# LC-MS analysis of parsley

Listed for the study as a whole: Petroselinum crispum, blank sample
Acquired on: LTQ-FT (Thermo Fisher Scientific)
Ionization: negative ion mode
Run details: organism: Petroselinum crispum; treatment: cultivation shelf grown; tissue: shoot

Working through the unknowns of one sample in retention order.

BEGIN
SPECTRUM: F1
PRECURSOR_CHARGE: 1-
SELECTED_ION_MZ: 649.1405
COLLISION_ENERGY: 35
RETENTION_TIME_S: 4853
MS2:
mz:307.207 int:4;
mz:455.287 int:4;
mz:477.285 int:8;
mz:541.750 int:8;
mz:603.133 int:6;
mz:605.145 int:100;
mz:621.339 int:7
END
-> Ion formula probably C29H29O17-.

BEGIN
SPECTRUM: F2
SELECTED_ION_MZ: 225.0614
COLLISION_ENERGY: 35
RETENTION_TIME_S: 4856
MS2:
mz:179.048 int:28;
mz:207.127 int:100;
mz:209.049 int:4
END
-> Ion formula probably C7H13O8-. This scan alone may not settle the call. Much of the strong signal is not assigned to this ion.

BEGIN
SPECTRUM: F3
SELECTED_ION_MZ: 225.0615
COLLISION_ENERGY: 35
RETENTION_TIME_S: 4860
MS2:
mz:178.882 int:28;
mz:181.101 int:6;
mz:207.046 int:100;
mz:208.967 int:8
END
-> Ion formula probably C7H13O8-. Much of the strong signal is not assigned to this ion.

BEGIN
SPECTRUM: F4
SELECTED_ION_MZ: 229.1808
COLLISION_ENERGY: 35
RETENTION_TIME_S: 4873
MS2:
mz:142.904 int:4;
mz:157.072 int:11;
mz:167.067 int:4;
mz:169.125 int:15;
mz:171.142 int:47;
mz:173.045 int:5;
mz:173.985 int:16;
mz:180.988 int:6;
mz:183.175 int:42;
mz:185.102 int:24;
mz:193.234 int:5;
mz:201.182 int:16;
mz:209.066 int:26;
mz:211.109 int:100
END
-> Ion formula probably C13H25O3-. Much of the strong signal is not assigned to this ion.

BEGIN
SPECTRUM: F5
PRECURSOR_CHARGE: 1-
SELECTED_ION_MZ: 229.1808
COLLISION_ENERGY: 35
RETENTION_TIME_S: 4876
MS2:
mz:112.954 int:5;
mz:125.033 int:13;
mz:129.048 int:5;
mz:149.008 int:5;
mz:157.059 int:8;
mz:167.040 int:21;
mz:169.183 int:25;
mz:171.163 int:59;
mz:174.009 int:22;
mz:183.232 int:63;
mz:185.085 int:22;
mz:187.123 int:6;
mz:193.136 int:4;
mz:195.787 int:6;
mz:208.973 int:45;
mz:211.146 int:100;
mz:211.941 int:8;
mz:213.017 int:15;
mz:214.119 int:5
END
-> Ion formula probably C13H25O3-. Much of the strong signal is not assigned to this ion.

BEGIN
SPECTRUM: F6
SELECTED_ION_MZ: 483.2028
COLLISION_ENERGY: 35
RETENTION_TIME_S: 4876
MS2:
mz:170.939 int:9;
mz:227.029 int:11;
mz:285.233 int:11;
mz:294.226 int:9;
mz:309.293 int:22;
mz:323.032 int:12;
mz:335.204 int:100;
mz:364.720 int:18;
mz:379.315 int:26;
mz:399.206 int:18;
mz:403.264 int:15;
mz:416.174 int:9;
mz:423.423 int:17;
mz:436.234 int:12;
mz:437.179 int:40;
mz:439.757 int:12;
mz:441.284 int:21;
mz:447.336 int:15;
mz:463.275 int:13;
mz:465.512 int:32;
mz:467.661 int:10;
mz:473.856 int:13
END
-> Ion formula probably C27H31O8-. Much of the strong signal is not assigned to this ion. The spectrum may be mixed.

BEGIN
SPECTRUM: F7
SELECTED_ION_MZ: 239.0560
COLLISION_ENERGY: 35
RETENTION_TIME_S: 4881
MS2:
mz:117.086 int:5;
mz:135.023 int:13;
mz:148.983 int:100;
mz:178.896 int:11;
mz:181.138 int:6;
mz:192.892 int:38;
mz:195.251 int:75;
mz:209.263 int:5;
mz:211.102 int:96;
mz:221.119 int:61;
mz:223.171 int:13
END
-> Ion formula probably C11H11O6-. This scan alone may not settle the call. Much of the strong signal is not assigned to this ion.

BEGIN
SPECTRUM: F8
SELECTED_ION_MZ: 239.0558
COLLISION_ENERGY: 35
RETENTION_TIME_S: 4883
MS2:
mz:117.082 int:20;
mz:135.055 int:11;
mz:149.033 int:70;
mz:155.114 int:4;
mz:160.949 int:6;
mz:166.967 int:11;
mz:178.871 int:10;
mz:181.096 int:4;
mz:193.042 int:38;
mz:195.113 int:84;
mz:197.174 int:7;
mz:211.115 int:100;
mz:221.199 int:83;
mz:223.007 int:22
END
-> Ion formula probably C11H11O6-. Much of the strong signal is not assigned to this ion.

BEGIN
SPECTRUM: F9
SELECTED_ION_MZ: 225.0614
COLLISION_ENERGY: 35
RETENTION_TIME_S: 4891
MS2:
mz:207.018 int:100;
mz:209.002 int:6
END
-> Ion formula probably C7H13O8-. This ion alone may not settle the call. Much of the strong signal is not assigned to this ion.

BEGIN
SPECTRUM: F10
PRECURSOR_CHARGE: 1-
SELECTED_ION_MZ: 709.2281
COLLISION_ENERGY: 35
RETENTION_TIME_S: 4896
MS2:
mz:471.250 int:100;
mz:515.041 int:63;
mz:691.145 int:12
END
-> Formula candidates: C28H41N2O19- (score 0.19, explains 46%). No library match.

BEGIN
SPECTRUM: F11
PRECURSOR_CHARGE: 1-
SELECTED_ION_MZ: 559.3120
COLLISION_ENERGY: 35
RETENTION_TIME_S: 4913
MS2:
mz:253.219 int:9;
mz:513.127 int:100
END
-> Ion formula probably C28H47O11-. Much of the strong signal is not assigned to this ion.

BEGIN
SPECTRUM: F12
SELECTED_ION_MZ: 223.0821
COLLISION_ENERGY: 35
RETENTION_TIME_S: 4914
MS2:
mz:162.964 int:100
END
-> Ion formula probably C8H15O7-. This scan alone may not settle the call. Much of the strong signal is not assigned to this ion.

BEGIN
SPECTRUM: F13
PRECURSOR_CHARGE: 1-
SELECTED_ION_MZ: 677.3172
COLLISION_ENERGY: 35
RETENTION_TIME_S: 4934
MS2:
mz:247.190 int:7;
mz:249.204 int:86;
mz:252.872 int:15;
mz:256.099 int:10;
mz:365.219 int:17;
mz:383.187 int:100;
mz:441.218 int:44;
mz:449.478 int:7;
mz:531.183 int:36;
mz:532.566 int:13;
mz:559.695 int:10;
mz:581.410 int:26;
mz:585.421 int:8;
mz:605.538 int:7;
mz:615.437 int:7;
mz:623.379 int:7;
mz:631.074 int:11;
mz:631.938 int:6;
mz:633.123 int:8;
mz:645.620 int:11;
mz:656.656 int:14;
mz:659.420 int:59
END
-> Ion formula probably C35H49O13-. Much of the strong signal is not assigned to this ion.

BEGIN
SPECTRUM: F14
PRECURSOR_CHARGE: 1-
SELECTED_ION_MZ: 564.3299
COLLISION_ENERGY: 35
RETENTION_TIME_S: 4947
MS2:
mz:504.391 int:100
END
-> Ion formula probably C27H51NO9P-. This ion alone may not settle the call. Much of the strong signal is not assigned to this ion.

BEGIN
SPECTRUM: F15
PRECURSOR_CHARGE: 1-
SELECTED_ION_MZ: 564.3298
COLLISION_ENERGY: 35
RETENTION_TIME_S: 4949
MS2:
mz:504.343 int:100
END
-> Ion formula probably C27H51NO9P-. This ion alone may not settle the call.

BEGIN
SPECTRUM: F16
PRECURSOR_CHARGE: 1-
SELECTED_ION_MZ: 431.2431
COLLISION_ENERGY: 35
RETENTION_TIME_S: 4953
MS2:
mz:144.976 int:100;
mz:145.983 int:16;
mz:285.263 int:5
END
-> Ion formula probably C25H35O6-. This scan alone may not settle the call. Much of the strong signal is not assigned to this ion.

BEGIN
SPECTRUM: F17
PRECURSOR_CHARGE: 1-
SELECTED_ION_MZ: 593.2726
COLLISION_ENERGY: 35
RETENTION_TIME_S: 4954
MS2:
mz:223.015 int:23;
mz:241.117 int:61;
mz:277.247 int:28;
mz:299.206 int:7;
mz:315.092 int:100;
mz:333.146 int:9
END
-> No formula scored well. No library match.

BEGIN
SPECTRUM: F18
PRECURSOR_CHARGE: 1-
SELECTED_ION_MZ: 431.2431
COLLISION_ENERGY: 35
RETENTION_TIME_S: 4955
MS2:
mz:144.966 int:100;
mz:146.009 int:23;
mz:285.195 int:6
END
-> Ion formula probably C25H35O6-. This scan alone may not settle the call. Much of the strong signal is not assigned to this ion.

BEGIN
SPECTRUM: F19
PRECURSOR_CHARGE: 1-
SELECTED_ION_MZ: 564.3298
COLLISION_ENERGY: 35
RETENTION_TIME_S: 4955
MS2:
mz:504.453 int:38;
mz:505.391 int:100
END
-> Ion formula probably C27H51NO9P-. This ion alone may not settle the call. Much of the strong signal is not assigned to this ion.

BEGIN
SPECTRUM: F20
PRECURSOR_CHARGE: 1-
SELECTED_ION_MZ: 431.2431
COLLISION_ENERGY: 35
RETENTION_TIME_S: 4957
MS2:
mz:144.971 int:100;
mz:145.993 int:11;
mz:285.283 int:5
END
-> Ion formula probably C25H35O6-. This scan alone may not settle the call. Much of the strong signal is not assigned to this ion.

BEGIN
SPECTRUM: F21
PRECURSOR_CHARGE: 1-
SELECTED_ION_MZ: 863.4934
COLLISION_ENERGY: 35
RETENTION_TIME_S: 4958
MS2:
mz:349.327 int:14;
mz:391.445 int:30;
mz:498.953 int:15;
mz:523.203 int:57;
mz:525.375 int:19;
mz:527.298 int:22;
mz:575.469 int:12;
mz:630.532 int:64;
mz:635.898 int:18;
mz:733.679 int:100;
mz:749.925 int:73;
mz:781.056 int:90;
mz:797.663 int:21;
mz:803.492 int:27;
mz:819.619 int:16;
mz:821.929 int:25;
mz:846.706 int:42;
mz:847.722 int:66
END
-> Ion formula probably C50H71O12-. This ion alone may not settle the call. Much of the strong signal is not assigned to this ion.

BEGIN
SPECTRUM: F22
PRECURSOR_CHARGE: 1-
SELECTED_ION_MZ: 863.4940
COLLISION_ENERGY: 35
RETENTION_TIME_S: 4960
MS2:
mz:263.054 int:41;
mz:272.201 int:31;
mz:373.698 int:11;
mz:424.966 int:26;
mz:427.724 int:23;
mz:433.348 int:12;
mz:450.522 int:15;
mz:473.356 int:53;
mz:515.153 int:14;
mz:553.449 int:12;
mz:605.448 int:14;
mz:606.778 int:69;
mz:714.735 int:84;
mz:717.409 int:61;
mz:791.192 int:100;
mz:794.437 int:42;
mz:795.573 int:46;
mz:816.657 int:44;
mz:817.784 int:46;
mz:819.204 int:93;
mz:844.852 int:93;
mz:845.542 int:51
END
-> Ion formula probably C50H71O12-. This ion alone may not settle the call. Much of the strong signal is not assigned to this ion.
